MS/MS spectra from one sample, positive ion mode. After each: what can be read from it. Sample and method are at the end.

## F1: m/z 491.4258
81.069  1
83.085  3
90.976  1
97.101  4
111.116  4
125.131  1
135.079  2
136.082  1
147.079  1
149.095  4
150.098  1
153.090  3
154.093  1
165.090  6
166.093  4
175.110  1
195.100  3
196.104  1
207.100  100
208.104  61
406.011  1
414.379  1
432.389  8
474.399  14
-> [M+NH4]+ of C31H52O3; a weak lead is alpha-TOCHOPHERYL ACETATE, CC(=O)Oc1c(C)c(C)c2c(c1C)CCC(C)(CCCC(C)CCCC(C)CCCC(C)C)O2 or something close to it. Class: Prenol lipids. What was isolated is the M+1 isotope of that ion. tR 1 s. CE 27.

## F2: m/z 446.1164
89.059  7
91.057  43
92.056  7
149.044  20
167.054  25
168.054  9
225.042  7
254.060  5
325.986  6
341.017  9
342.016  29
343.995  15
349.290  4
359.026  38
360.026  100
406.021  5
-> Low-mass fragments fit 89.059 C4H9O2+. No formula scored well. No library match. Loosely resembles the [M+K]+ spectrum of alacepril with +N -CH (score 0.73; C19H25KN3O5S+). tR 2 s. CE 27.

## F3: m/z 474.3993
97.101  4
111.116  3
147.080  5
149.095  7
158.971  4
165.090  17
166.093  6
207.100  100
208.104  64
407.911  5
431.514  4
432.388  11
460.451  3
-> [M+H]+ of C31H52O3; a weak lead is alpha-TOCHOPHERYL ACETATE, CC(=O)Oc1c(C)c(C)c2c(c1C)CCC(C)(CCCC(C)CCCC(C)CCCC(C)C)O2 or something close to it. Class: Prenol lipids. What was isolated is the M+1 isotope of that ion. tR 2 s. CE 27.

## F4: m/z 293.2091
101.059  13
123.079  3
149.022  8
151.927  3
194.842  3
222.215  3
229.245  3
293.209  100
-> Tentative formulas, best first: C18H29O3+ (53% of fragment height). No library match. tR 3 s. CE 27.

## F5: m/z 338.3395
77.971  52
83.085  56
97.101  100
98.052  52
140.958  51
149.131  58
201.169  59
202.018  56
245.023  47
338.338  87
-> The ion is C22H44NO+. This scan alone may not settle the call. Some main peaks are unassigned, so the spectrum may be mixed. tR 4 s. CE 27.

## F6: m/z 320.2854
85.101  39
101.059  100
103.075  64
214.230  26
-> Ion C18H39O4+, likely [M+H]+ of C18H38O4; structure open. What was isolated is the M+1 isotope of that ion. tR 5 s. CE 27.

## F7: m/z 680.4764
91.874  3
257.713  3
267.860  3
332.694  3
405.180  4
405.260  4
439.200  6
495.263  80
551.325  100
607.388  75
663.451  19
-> [M+NH4]+ of C42H63O4P; probably Tris(2,4-di-tert-butylphenyl)phosphate, CC(C)(C)c1ccc(OP(=O)(Oc2ccc(C(C)(C)C)cc2C(C)(C)C)Oc2ccc(C(C)(C)C)cc2C(C)(C)C)c(C(C)(C)C)c1 or a near isomer. tR 7 s. CE 27.
Annotated peaks: 663.451 C42H64O4P+ (NH3 lost) | 607.388 C38H56O4P+ (C4H11N lost) | 551.325 C34H48O4P+ | 495.263 C30H40O4P+ | 439.200 C26H32O4P+
Candidates for C42H63O4P [M+NH4]+, with the chance of each: Tris(2,4-di-tert-butylphenyl)phosphate, CC(C)(C)c1ccc(OP(=O)(Oc2ccc(C(C)(C)C)cc2C(C)(C)C)Oc2ccc(C(C)(C)C)cc2C(C)(C)C)c(C(C)(C)C)c1 (0.35) | tris(3,5-ditert-butylphenyl) phosphate, CC(C)(C)c1cc(OP(=O)(Oc2cc(C(C)(C)C)cc(C(C)(C)C)c2)Oc2cc(C(C)(C)C)cc(C(C)(C)C)c2)cc(C(C)(C)C)c1 (0.04) | none of these (0.61)

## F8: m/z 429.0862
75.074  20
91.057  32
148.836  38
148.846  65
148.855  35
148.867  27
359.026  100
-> Reads as inorganic or metal-containing ion. tR 8 s. CE 27.

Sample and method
Organism or sample type: Helicoverpa armigera
Mass spectrometer: Thermo Fusion Tribrid Orbitrap
Run details: material: whole larvae; time: mid response (12-24 h); medium: artificial diet; method: positive mode; treatment: artificial diet with rCanPI-7 protease inhibitor; chromatography: Reversed phase; ACQUITY UPLC HSS T3 (100 x 2.1mm,1.8um)
Project: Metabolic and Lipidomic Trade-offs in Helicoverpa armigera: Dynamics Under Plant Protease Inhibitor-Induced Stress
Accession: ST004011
